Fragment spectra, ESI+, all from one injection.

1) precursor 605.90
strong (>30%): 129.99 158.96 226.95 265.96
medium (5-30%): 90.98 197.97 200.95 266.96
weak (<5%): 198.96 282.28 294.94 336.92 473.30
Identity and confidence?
Likely inorganic or metal-containing ion. A better scan would help confirm this. Estimated probability 0.75. Observed at 11.8 min.

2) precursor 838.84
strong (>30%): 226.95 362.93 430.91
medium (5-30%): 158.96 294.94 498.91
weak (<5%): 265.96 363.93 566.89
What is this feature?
Likely salt cluster ion: C9H8O17F12P2Na7+. A better scan would help confirm this. Estimated probability 0.73. Observed at 11.8 min.

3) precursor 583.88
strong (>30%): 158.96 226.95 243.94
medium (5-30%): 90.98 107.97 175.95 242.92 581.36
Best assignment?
Likely inorganic or metal-containing ion. A better scan would help confirm this. Estimated probability 0.78. Observed at 11.6 min.

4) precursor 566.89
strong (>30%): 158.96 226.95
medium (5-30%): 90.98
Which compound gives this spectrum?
Likely salt cluster ion: C8O8F12Na5+. A better scan would help confirm this. Estimated probability 0.80. Observed at 11.5 min.

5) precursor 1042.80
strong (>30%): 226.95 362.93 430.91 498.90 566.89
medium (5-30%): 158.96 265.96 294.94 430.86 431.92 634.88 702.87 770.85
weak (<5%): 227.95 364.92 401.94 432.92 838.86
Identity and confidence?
Likely salt cluster ion: C15H13O28F3Na15+. A better scan would help confirm this. Estimated probability 0.93. Observed at 11.7 min.

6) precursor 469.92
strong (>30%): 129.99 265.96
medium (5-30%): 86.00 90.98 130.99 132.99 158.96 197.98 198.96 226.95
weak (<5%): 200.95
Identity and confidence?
Likely inorganic or metal-containing ion. A better scan would help confirm this. Estimated probability 0.61. Observed at 11.6 min.

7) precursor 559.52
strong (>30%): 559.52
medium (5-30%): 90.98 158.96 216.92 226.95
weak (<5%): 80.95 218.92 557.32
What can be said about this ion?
Likely inorganic or metal-containing ion. A better scan would help confirm this. Estimated probability 0.76. Observed at 12.0 min.

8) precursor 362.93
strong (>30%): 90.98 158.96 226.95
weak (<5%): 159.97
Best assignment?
Likely salt cluster ion: C5H5O10Na6+. A better scan would help confirm this. Estimated probability 0.91. Observed at 12.0 min.

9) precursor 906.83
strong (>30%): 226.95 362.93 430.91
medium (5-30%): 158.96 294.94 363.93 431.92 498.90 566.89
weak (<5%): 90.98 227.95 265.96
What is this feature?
Likely salt cluster ion: C13H13O26Na14+. A better scan would help confirm this. Estimated probability 0.88. Observed at 11.9 min.

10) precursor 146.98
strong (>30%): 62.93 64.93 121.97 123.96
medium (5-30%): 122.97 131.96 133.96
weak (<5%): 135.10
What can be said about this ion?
Likely inorganic or metal-containing ion. A better scan would help confirm this. Estimated probability 0.71. Observed at 12.2 min.

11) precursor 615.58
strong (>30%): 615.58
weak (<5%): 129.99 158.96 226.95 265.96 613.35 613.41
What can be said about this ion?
Likely inorganic or metal-containing ion. A better scan would help confirm this. Estimated probability 0.78. Observed at 11.7 min.

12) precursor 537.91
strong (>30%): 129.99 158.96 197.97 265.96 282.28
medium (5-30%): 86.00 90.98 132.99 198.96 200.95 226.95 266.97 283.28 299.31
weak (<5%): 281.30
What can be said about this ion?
Likely inorganic or metal-containing ion. A better scan would help confirm this. Estimated probability 0.69. Observed at 11.7 min.

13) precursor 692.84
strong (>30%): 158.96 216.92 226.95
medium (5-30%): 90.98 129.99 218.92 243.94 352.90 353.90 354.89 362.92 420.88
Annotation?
Likely inorganic or metal-containing ion. A better scan would help confirm this. Estimated probability 0.72. Observed at 12.1 min.

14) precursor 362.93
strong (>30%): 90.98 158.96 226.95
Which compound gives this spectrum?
Likely salt cluster ion: C5H5O10Na6+. A better scan would help confirm this. Estimated probability 0.91. Observed at 11.6 min.

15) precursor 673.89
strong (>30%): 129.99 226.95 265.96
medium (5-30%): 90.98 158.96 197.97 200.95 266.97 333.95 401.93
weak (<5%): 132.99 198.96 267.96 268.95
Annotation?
Likely inorganic or metal-containing ion. A better scan would help confirm this. Estimated probability 0.76. Observed at 11.9 min.

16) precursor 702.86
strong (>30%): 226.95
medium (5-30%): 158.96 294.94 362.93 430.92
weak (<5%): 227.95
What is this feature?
Likely salt cluster ion: C7H14O21P2Na9+. A better scan would help confirm this. Estimated probability 0.65. Observed at 11.6 min.

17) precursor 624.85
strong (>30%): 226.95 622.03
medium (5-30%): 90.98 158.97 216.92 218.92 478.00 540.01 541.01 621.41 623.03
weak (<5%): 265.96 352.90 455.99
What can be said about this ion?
Likely inorganic or metal-containing ion. A better scan would help confirm this. Estimated probability 0.78. Observed at 12.1 min.

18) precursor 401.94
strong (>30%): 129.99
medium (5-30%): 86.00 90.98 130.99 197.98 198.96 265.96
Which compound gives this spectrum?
Likely inorganic or metal-containing ion. A better scan would help confirm this. Estimated probability 0.66. Observed at 12.0 min.

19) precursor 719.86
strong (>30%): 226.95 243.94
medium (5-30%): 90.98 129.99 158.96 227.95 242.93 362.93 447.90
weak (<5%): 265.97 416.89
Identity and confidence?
Likely salt cluster ion: C9H9NO21Na11+. A better scan would help confirm this. Estimated probability 0.78. Observed at 11.9 min.

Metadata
Mass spectrometer: impact
Run type: blank
Method: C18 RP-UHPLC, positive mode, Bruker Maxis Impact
Data set: SEED - Disease-associated microbial species, for disease diagnosis and preventionof Type I diabetes
MassIVE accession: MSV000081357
